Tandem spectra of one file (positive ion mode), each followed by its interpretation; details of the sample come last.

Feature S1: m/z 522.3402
453.3045  15 C25H43NO6+•
281.1871  20
243.1355  20
205.1215  30 C13H17O2+
177.0915  16 C11H13O2+
165.0916  100 C10H13O2+
159.1162  18
125.0957  40 C8H13O+
121.1027  15
107.0835  18
Interpretation: Likely formula C29H44O7 ([M+NH4]+, ion C29H48NO7+). RT = 376 s

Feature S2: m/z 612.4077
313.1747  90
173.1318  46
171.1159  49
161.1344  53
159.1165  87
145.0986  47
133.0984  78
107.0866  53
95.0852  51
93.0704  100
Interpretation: Best ion formula, uncertain: C33H58NO9+. RT = 372 s

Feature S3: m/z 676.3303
479.2450  33
357.2035  54 C22H29O4+
297.1857  100 C20H25O2+
281.1914  36
279.1717  55
209.1332  42
171.1170  31 C13H15+
161.0954  35 C11H13O+
157.1015  54 C12H13+
105.0342  43 C7H5O+
Interpretation: Best ion formula, uncertain: C35H50NO12+. RT = 369 s

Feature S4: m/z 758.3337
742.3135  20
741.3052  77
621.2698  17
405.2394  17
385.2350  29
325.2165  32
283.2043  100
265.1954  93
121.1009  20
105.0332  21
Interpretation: Formula candidates: C39H52NO14+ (score 0.58, explains 93%); C45H48N3O8+ (score 0.08, explains 97%). If right, neutral C39H48O14, [M+NH4]+. If C39H52NO14+: fragments: 741.3052 C39H49O14+, 621.2698 C35H41O10+, 405.2394 C27H33O3+, 385.2350 C24H33O4+, 325.2165 C22H29O2+, 283.2043 C20H27O+, 265.1954 C20H25+, 105.0332 C7H5O+. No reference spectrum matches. RT = 353 s

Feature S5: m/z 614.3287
314.1820  13
313.1794  100 C20H25O3+
296.1718  4
295.1685  33 C20H23O2+
285.1820  5
277.1587  8 C20H21O+
267.1744  14 C19H23O+
253.1198  5
225.1270  7 C16H17O+
211.1120  6 C15H15O+
Interpretation: Likely formula C34H44O9 ([M+NH4]+, ion C34H48NO9+). RT = 374 s

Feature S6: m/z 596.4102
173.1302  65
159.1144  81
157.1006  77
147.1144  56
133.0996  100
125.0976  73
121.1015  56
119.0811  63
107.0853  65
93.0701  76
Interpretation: Best ion formula, uncertain: C33H58NO8+. RT = 344 s

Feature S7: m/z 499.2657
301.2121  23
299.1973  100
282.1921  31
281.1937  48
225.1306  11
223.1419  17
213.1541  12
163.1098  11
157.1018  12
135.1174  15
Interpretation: Composition C29H39O7+; not identified further. Another ion of the same compound would help confirm this. Much of the strong signal is not assigned to this ion. RT = 362 s

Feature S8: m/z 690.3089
690.3088  56 C35H48NO13+ (precursor)
613.2639  52 C33H41O11+ loss of C2H7NO2
329.1739  100 C20H25O4+
311.1638  89 C20H23O3+
295.1694  39 C20H23O2+
283.1684  58 C19H23O2+
211.1119  44 C15H15O+
199.1120  57 C14H15O+
183.1157  37 C14H15+
105.0336  88 C7H5O+
Interpretation: Best ion formula, uncertain: C35H48NO13+. A better scan would help confirm this. RT = 349 s

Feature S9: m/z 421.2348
403.2263  11 C27H31O3+ loss of H2O
300.2025  16
299.1992  100 C20H27O2+ loss of C7H6O2
281.1892  76 C20H25O+ loss of C7H8O3
271.2036  13 C19H27O+ loss of C8H6O3
255.1720  18
241.1562  11
239.1420  11 C17H19O+ loss of C10H14O3
213.1260  22 C15H17O+
161.0966  26 C11H13O+
Interpretation: Likely formula C27H32O4 ([M+H]+, ion C27H33O4+). RT = 337 s

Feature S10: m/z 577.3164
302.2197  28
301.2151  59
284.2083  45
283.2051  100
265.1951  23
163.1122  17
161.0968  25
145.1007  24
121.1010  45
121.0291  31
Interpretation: By mass alone: 163.1122 C11H15O+. Formula: undetermined. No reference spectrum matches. RT = 360 s

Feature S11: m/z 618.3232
359.2205  25 C22H31O4+
341.2093  37 C22H29O3+
323.2021  10
299.2002  60 C20H27O2+
281.1892  100 C20H25O+
271.2048  15 C19H27O+
263.1789  35 C20H23+
253.1946  23 C19H25+
223.1455  11
105.0332  15 C7H5O+
Interpretation: Likely formula C33H44O10 ([M+NH4]+, ion C33H48NO10+). RT = 336 s

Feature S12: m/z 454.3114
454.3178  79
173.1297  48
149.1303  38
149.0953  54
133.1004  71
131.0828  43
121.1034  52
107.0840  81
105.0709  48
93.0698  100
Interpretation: By mass alone: 93.0698 C7H9+. Formula: undetermined. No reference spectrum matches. RT = 348 s

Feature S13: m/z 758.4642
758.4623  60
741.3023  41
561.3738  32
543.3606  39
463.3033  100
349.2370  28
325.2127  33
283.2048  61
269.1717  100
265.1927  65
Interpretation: Formula: undetermined. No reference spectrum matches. RT = 345 s

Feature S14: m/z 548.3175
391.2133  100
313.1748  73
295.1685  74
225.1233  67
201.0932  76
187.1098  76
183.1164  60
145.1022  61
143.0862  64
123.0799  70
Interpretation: Best ion formula, uncertain: C30H46NO8+. A better scan would help confirm this. RT = 403 s

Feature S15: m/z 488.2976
331.1837  9
313.1769  35
296.1713  12
295.1674  100 C20H23O2+ loss of C8H19NO4
267.1750  25 C19H23O+
231.1727  39 C16H23O+
213.1634  8 C16H21+
175.1104  37 C12H15O+
167.1040  9
139.0754  16 C8H11O2+
Interpretation: Likely formula C28H38O6 ([M+NH4]+, ion C28H42NO6+). RT = 344 s

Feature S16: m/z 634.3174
315.1946  83 C20H27O3+
314.1753  39 C19H24NO3+
313.1786  51 C20H25O3+
297.1830  71 C20H25O2+
281.1909  57 C20H25O+
269.1887  40 C19H25O+
267.1736  32 C19H23O+
209.1324  30 C16H17+
171.1165  31 C13H15+
105.0317  100
Interpretation: Best ion formula, uncertain: C33H48NO11+. Another ion of the same compound would help confirm this. RT = 352 s

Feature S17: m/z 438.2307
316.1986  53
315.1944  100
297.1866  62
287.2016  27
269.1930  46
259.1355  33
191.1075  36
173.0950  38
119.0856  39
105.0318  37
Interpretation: By mass alone: 119.0856 C9H11+. Formula: undetermined. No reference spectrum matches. RT = 398 s

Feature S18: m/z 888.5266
888.5241  52 C45H78NO16+ (precursor)
349.2341  66
275.1990  97 C18H27O2+
273.1801  39
269.1732  37 C15H25O4+
241.1439  57 C13H21O4+
229.1421  100 C12H21O4+
159.1163  43
121.0995  42
93.0698  52 C7H9+
Interpretation: Best ion formula, uncertain: C45H78NO16+. RT = 339 s

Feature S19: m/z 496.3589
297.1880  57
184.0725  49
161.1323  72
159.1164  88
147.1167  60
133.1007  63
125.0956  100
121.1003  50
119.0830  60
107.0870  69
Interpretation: Formula: undetermined. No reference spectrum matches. RT = 358 s

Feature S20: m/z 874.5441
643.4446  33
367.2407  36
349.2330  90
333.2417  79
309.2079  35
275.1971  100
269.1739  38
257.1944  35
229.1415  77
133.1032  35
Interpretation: Formula: undetermined. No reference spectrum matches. RT = 338 s

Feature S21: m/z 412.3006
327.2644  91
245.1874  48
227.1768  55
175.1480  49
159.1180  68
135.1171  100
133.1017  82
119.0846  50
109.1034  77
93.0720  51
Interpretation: By mass alone: 119.0846 C9H11+. Formula: undetermined. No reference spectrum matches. RT = 335 s

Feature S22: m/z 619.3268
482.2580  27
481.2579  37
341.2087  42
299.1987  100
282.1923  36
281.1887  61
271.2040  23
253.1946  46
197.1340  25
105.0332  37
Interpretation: Formula: undetermined. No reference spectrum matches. RT = 387 s

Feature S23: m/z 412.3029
173.1312  40 C13H17+
159.1160  51
147.1158  40
145.1024  46
135.1176  100
133.1015  59
119.0850  41 C9H11+
107.0847  45 C8H11+
95.0489  48 C6H7O+
93.0694  47 C7H9+
Interpretation: Likely formula C23H38O5 ([M+NH4]+, ion C23H42NO5+). RT = 370 s

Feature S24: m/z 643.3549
309.1380  11 C22H17N2+
281.1880  100 C20H25O+
239.1804  15
225.1602  9 C12H21N2O2+
225.1324  10 C9H21O6+
211.1413  8
197.1367  11
185.1369  10
175.1142  8
103.1246  9
Interpretation: Best ion formula, uncertain: C35H51N2O9+. RT = 382 s

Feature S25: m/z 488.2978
471.3483  13
331.1888  34 C20H27O4+ loss of C8H15NO2
313.1789  30 C20H25O3+ loss of C8H17NO3
295.1698  48 C20H23O2+ loss of C8H19NO4
267.1736  18 C19H23O+
232.1771  15
231.1735  100 C16H23O+
213.1648  31
175.1131  40
147.1175  19
Interpretation: Likely formula C28H38O6 ([M+NH4]+, ion C28H42NO6+). RT = 368 s

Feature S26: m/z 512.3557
512.3577  100 C28H50NO7+ (precursor)
159.1163  57
157.1005  47 C12H13+
151.1114  56 C10H15O+
145.1011  54
133.1005  74
125.0948  84 C8H13O+
121.1005  53
107.0851  81 C8H11+
93.0712  55
Interpretation: Best ion formula, uncertain: C28H50NO7+. RT = 369 s.
Chance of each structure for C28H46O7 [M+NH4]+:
  16% Pladienolide A, CCC(O)C(C)C1OC1CC(C)C=CC=C(C)C1OC(=O)CC(O)CCC(C)(O)C(O)C=CC1C
  84% none of these

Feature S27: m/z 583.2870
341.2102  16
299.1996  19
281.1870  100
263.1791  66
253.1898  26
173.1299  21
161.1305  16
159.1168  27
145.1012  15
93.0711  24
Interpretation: Best ion formula, uncertain: C33H43O9+. Another ion of the same compound would help confirm this. Much of the strong signal is not assigned to this ion. RT = 343 s

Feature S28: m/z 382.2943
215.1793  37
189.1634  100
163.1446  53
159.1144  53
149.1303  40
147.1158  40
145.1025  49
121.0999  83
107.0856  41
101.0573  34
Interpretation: Best ion formula, uncertain: C22H40NO4+. A better scan would help confirm this. Much of the strong signal is not assigned to this ion. RT = 343 s

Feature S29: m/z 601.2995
301.2173  23 C17H33O2S+
299.1992  29 C20H27O2+
283.2041  100 C20H27O+
281.1862  56
265.1964  23 C17H29S+
263.1770  15
243.1724  17 C17H23O+
209.1316  15 C16H17+
197.1322  17 C15H17+
105.0338  18 C7H5O+
Interpretation: Best ion formula, uncertain: C30H49O10S+. RT = 364 s

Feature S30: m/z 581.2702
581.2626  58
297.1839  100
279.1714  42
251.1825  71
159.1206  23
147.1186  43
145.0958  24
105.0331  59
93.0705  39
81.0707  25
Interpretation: By mass alone: 93.0705 C7H9+. Formula: undetermined. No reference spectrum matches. RT = 402 s

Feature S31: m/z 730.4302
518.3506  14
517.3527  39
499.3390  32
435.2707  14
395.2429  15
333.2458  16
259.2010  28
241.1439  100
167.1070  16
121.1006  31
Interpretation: By mass alone: 167.1070 C10H15O2+. Formula: undetermined. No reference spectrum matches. RT = 352 s

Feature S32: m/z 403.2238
282.1899  17
281.1894  100 C20H25O+ loss of C7H6O2
253.1953  7 C19H25+ loss of C8H6O3
239.1423  8 C17H19O+ loss of C10H12O2
225.1291  20
213.1221  8
211.1081  8
187.1092  7
175.1098  6
105.0326  24 C7H5O+
Interpretation: Best ion formula, uncertain: C27H31O3+. Another ion of the same compound would help confirm this. RT = 342 s

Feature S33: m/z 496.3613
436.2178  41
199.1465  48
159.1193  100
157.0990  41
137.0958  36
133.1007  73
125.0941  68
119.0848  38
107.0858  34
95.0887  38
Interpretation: Best ion formula, uncertain: C28H50NO6+. Much of the strong signal is not assigned to this ion. RT = 335 s

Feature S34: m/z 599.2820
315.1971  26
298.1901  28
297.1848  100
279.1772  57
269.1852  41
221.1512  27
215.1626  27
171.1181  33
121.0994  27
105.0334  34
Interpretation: Best ion formula, uncertain: C33H43O10+. RT = 400 s

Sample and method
Source given for the study: eudicotyledons
MS platform: Maxis II q-TOF
Study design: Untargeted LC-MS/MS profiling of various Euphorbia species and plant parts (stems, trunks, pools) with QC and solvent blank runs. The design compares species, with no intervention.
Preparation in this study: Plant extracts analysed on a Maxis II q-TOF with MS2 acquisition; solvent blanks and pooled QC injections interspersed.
Study: Various plant parts
